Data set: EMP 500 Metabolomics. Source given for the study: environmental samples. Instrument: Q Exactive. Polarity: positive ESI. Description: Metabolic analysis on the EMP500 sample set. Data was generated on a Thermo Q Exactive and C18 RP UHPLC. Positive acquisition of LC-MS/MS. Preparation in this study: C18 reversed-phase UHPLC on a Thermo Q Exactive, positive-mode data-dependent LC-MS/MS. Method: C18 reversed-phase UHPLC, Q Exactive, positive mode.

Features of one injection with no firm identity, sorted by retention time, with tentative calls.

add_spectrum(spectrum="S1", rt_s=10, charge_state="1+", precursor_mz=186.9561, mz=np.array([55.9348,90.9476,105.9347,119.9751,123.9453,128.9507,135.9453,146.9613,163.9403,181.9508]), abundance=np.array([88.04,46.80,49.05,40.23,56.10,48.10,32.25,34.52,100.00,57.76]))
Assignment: Likely inorganic or metal-containing ion.

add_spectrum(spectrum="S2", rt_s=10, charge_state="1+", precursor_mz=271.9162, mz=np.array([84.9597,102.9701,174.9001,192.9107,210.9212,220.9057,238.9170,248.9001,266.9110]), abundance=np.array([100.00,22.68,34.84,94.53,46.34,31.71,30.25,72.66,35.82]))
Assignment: Likely inorganic or metal-containing ion.

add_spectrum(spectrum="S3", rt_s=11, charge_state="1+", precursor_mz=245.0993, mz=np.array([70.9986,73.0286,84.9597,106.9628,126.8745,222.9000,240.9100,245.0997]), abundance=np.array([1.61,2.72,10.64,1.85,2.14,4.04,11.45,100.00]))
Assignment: Likely inorganic or metal-containing ion.

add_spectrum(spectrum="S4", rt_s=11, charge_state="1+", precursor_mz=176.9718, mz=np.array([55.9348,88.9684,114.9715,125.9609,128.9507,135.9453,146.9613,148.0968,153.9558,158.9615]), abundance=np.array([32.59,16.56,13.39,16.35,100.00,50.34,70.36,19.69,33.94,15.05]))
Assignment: Likely inorganic or metal-containing ion.

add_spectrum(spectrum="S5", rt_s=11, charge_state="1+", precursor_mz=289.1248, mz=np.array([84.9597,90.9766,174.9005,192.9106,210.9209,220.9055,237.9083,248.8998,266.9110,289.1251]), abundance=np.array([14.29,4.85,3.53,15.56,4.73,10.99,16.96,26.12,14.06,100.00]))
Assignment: Likely inorganic or metal-containing ion.

add_spectrum(spectrum="S6", rt_s=11, charge_state="1+", precursor_mz=487.2747, mz=np.array([73.0286,89.0597,133.0857,141.1209,306.3708,483.7024]), abundance=np.array([100.00,81.74,43.77,4.07,4.35,5.43]), annotation=["C3H5O2+","C4H9O2+","C6H13O3+","","",""])
Assignment: Best ion formula, uncertain: C21H43O12+.
Possible structures for C21H42O12 [M+H]+ (probability): O=COCCOCCOCCOCCOCCOCCOCCOCCOCCOCCO (in silico) (0.14) | none of these (0.86)

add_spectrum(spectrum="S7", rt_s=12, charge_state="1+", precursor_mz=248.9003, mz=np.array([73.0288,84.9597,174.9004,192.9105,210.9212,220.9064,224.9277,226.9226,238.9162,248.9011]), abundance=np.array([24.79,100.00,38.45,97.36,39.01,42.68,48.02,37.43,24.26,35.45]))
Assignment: Likely inorganic or metal-containing ion.

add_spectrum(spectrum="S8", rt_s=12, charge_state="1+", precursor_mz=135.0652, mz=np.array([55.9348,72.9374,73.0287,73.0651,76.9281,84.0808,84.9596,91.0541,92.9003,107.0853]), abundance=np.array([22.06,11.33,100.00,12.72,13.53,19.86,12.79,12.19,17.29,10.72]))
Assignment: By mass alone: 84.0808 C5H10N+, 73.0651 C4H9O+, 73.0287 C3H5O2+. Possible markers: 84.0808 (lysine or pipecolate immonium).

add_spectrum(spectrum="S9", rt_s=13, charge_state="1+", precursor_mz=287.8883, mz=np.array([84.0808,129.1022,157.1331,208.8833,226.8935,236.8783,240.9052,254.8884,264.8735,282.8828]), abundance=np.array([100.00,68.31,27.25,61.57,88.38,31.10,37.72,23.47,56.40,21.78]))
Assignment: Likely inorganic or metal-containing ion.

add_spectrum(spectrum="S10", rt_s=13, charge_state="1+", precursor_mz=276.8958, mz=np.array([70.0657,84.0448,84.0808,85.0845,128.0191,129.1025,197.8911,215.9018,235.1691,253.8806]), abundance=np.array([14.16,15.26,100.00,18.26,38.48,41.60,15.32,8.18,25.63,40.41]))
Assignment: Not annotated.

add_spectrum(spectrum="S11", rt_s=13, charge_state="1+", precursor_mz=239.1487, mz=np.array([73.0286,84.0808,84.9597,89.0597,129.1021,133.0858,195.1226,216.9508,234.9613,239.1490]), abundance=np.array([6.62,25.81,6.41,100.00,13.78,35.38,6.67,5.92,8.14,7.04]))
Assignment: By mass alone: 133.0858 C6H13O3+, 129.1021 C6H13N2O+, 89.0597 C4H9O2+, 84.0808 C5H10N+. Possible markers: 133.0858 (polyethylene glycol unit), 89.0597 (polyethylene glycol unit), 84.0808 (lysine or pipecolate immonium).

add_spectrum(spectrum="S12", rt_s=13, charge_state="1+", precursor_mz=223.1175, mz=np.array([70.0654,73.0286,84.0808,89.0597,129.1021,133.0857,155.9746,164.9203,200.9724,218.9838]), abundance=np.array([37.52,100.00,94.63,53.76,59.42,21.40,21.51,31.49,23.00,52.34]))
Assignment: By mass alone: 133.0857 C6H13O3+, 129.1021 C6H13N2O+, 89.0597 C4H9O2+, 84.0808 C5H10N+, 73.0286 C3H5O2+, 70.0654 C4H8N+. Possible markers: 133.0857 (polyethylene glycol unit), 89.0597 (polyethylene glycol unit), 84.0808 (lysine or pipecolate immonium).

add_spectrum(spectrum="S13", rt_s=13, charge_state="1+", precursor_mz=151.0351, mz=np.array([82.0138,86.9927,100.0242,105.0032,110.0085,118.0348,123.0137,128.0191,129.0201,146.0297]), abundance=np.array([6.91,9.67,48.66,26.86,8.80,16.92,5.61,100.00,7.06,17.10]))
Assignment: Probably not a sample metabolite as such: magnesium adduct ion, MgC5H7N2O2+.

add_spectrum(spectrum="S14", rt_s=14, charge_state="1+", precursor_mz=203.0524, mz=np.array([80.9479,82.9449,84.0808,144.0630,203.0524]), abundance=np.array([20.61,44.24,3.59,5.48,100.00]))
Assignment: Best ion formula, uncertain: C6H12NaO6+. Another ion of the same compound would help confirm this.

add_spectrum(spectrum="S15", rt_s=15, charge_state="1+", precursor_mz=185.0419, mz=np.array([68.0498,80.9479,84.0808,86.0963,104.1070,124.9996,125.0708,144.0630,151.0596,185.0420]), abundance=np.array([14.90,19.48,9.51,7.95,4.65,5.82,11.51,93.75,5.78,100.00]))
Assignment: Unassigned.

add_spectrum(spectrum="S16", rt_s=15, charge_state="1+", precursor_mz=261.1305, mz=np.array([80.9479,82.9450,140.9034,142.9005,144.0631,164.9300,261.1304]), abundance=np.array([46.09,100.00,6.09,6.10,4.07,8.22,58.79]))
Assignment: Likely inorganic or metal-containing ion. A better scan would help confirm this.

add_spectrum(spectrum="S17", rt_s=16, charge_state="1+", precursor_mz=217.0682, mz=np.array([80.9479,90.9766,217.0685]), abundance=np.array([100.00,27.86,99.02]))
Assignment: Likely inorganic or metal-containing ion.

add_spectrum(spectrum="S18", rt_s=16, charge_state="1+", precursor_mz=236.1491, mz=np.array([62.9821,86.0964,104.1069,148.9351,178.0085,178.9455,199.9904,200.1279,218.1386,236.1488]), abundance=np.array([6.39,18.23,17.54,7.34,8.58,56.84,38.53,10.52,100.00,29.00]), annotation=["","C5H12N+","C5H14NO+","","","","","C10H18NO3+","C10H20NO4+","C10H22NO5+ (precursor)"])
Assignment: Ion C10H22NO5+, likely [M+H]+ of C10H21NO5; structure open.

add_spectrum(spectrum="S19", rt_s=16, charge_state="1+", precursor_mz=280.0913, mz=np.array([86.0964,96.9217,104.1069,164.0293,164.9204,164.9308,221.0186,222.8787,280.0915]), abundance=np.array([15.04,5.80,72.22,9.28,42.94,12.51,100.00,8.95,38.16]), annotation=["C5H12N+","","C5H14NO+ choline","","","","C5H11NaO6P+ (*CCOP(=O)([O-])OCC(O)CO)","","C8H20NNaO6P+ (precursor)"])
Assignment: Likely Glycero-3-phosphocholine, C[N+](C)(C)CCOP(=O)([O-])OCC(O)CO (C8H20NO6P, [M+Na]+).
Possible structures for C8H20NO6P [M+Na]+ (probability): Glycero-3-phosphocholine, C[N+](C)(C)CCOP(=O)([O-])OCC(O)CO (0.85) | beta-glycerylphosphocholine, C[N+](C)(C)CCOP(=O)([O-])OC(CO)CO (0.03) | none of these (0.12)

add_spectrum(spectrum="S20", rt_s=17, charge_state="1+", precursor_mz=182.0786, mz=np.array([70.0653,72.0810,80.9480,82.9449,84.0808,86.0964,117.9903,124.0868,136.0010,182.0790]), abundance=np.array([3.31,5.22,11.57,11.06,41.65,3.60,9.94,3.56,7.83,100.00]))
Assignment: By mass alone: 124.0868 C6H10N3+, 86.0964 C5H12N+, 84.0808 C5H10N+, 72.0810 C4H10N+, 70.0653 C4H8N+. Possible markers: 84.0808 (lysine or pipecolate immonium).

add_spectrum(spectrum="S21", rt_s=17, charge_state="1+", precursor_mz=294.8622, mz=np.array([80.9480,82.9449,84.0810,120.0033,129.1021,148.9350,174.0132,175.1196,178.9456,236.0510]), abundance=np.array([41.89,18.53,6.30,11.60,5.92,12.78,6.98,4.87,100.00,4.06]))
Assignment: By mass alone: 84.0810 C5H10N+.

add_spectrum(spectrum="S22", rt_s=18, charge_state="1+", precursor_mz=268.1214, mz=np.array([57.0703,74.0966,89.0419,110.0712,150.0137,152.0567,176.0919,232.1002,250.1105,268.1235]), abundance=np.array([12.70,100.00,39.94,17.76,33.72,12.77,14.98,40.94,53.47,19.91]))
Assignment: Formula candidates: C10H22NO5S+, score 0.67. Top candidate: [M+H]+ of C10H21NO5S. If C10H22NO5S+: fragment formulas: 250.1105 C10H20NO4S+, 232.1002 C10H18NO3S+, 176.0919 C7H14NO4+, 89.0419 C4H9S+, 74.0966 C4H12N+, 57.0703 C4H9+. Mass differences fit H2O to 250.1105, 2 H2O to 232.1002.

add_spectrum(spectrum="S23", rt_s=19, charge_state="1+", precursor_mz=148.0603, mz=np.array([84.0445,84.0808,88.0393,102.0549,130.0498,130.0863,148.0604]), abundance=np.array([81.84,15.47,100.00,26.78,24.67,7.06,11.90]), annotation=["C4H6NO+","","C3H6NO2+","C4H8NO2+","C5H8NO3+","","C5H10NO4+ (precursor)"])
Assignment: [M+H]+ of C5H9NO4; best candidate, uncertain: glutamic acid, NC(CCC(=O)O)C(=O)O.
Possible structures for C5H9NO4 [M+H]+ (probability): glutamic acid, NC(CCC(=O)O)C(=O)O (0.51) | CC(N)(CC(=O)O)C(=O)O (0.08) | 3-Aminopentanedioic acid, NC(CC(=O)O)CC(=O)O (0.07) | N-methyl-d-aspartic acid, CNC(CC(=O)O)C(=O)O (0.03) | none of these (0.31)

add_spectrum(spectrum="S24", rt_s=19, charge_state="1+", precursor_mz=231.0970, mz=np.array([70.0654,72.0810,80.9479,88.0393,116.0706,171.0763,174.0136,196.0603,213.0868,231.0989]), abundance=np.array([33.23,20.56,39.40,30.13,100.00,27.61,34.16,65.53,17.16,17.66]), annotation=["C4H8N+","C4H10N+","","C3H6NO2+","C5H10NO2+","C7H11N2O3+","","C9H10NO4+","C9H13N2O4+","C9H15N2O5+ (precursor)"])
Assignment: [M+H]+ of C9H14N2O5; a weak lead is Aspartyl-proline, NC(CC(=O)O)C(=O)N1CCCC1C(=O)O or something close to it.
Possible structures for C9H14N2O5 [M+H]+ (probability): Aspartyl-proline, NC(CC(=O)O)C(=O)N1CCCC1C(=O)O (0.63) | none of these (0.37)

add_spectrum(spectrum="S25", rt_s=20, charge_state="1+", precursor_mz=206.1387, mz=np.array([60.0811,70.0654,72.0810,80.9479,86.0964,114.0549,116.0706,147.0473,188.1280,206.1386]), abundance=np.array([18.19,14.39,19.47,21.36,16.02,9.95,11.87,23.27,73.39,100.00]), annotation=["C3H10N+","C4H8N+","C4H10N+","","C5H12N+","","C5H10NO2+","","C9H18NO3+","C9H20NO4+ (precursor)"])
Assignment: Best ion formula, uncertain: C9H20NO4+.
Possible structures for C9H19NO4 [M+H]+ (probability): 2-(hydroxymethyl)-6-propylpiperidine-3,4,5-triol, CCCC1NC(CO)C(O)C(O)C1O (0.08) | 2-propylazepane-3,4,5,6-tetrol, CCCC1NCC(O)C(O)C(O)C1O (0.07) | Dexpanthenol, CC(C)(CO)C(O)C(=O)NCCCO (0.07) | CCCC(O)C1NC(CO)C(O)C1O (0.05) | none of these (0.73)

add_spectrum(spectrum="S26", rt_s=20, charge_state="1+", precursor_mz=101.0597, mz=np.array([56.0499,59.0495,101.0597]), abundance=np.array([5.99,100.00,50.10]), annotation=["","C3H7O+","C5H9O2+ (precursor)"])
Assignment: Ion C5H9O2+, likely [M+H]+ of C5H8O2; structure open.
Possible structures (probability): Acetylacetone, CC(=O)CC(C)=O as [M+H]+ (0.37) | 3-hydroxyisovaleric acid, CC(C)(O)CC(=O)O as [M+H-H2O]+ (0.04) | Isopropenyl acetate, C=C(C)OC(C)=O as [M+H]+ (0.04) | none of these (0.55)

add_spectrum(spectrum="S27", rt_s=20, charge_state="1+", precursor_mz=174.0873, mz=np.array([60.0560,70.0654,72.0810,114.0549,116.0705,174.0876]), abundance=np.array([4.23,27.17,7.38,100.00,9.94,13.54]), annotation=["","C4H8N+","C4H10N+","C5H8NO2+","C5H10NO2+","C6H12N3O3+ (precursor)"])
Assignment: [M+H]+ of C6H11N3O3; best candidate, uncertain: 2-oxoarginine, N=C(N)NCCCC(=O)C(=O)O.
Possible structures for C6H11N3O3 [M+H]+ (probability): 2-oxoarginine, N=C(N)NCCCC(=O)C(=O)O (0.53) | none of these (0.47)

add_spectrum(spectrum="S28", rt_s=20, charge_state="1+", precursor_mz=146.0811, mz=np.array([57.0339,60.0560,82.0652,84.0808,86.0601,87.0441,100.0756,104.0705,116.0705,146.0813]), abundance=np.array([4.15,3.25,4.01,4.69,11.13,14.53,10.60,3.80,6.70,100.00]), annotation=["C3H5O+","","C5H8N+","C5H10N+","C4H8NO+","C4H7O2+","C5H10NO+","C4H10NO2+","C5H10NO2+","C6H12NO3+ (precursor)"])
Assignment: The ion is C6H12NO3+. A better scan would help confirm this.

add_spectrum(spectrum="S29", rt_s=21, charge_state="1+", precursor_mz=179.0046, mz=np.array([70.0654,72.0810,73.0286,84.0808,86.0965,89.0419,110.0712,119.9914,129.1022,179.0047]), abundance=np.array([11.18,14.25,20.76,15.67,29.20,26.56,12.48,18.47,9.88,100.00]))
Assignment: No annotation.

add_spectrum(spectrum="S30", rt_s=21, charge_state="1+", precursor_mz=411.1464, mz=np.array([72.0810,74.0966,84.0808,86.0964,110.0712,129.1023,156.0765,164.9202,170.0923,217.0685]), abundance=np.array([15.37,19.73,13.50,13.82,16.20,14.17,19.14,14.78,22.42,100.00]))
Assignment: By mass alone: 170.0923 C7H12N3O2+, 156.0765 C6H10N3O2+, 129.1023 C6H13N2O+, 110.0712 C5H8N3+, 86.0964 C5H12N+, 84.0808 C5H10N+, 74.0966 C4H12N+, 72.0810 C4H10N+. Possible markers: 110.0712 (histidine immonium).
